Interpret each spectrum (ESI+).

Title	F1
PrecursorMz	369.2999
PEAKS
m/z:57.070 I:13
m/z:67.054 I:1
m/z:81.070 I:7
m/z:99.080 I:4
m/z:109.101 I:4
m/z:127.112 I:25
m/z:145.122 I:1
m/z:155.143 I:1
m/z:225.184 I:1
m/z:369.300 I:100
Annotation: Ion formula probably C22H41O4+. RT 15.0 min. CE 23.
Fragment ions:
  369.300 precursor
  225.184 C14H25O2+
  155.143 C10H19O+
  145.122 C8H17O2+
  127.112 C8H15O+
  109.101 C8H13+
  99.080 C6H11O+
  81.070 C6H9+
  67.054 C5H7+
  57.070 C4H9+

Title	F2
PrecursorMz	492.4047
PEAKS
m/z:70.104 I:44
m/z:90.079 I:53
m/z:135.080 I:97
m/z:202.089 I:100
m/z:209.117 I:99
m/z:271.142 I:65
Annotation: Ion formula probably C30H54NO4+. A better scan would help confirm this. RT 15.0 min. CE 23.

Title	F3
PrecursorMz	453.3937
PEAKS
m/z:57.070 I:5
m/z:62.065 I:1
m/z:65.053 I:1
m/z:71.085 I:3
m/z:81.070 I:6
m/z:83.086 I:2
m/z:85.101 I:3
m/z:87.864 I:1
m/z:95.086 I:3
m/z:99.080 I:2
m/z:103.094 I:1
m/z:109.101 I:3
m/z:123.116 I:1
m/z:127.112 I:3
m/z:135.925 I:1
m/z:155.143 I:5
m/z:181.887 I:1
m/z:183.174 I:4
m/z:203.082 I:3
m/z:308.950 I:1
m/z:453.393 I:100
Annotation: Ion formula probably C28H53O4+. May be an in-source fragment. RT 15.0 min. CE 23.
Fragment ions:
  453.393 precursor
  183.174 C12H23O+
  155.143 C10H19O+
  127.112 C8H15O+
  123.116 C9H15+
  109.101 C8H13+
  99.080 C6H11O+
  95.086 C7H11+
  85.101 C6H13+
  83.086 C6H11+
  81.070 C6H9+
  71.085 C5H11+
  57.070 C4H9+

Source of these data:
Species: Homo sapiens
Instrument: Thermo Orbitrap Exploris 240
Study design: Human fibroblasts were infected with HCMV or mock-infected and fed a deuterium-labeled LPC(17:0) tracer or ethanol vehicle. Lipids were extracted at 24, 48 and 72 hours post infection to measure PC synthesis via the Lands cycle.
Sample: time: 48 hours post infection; material: cultured fibroblast cells; strain: HFF-hTERT fibroblasts; treatment: mock infection; chromatography: Reversed phase; Phenomenex Kinetex C18 (100 x 2.1mm,2.6um)
Dataset: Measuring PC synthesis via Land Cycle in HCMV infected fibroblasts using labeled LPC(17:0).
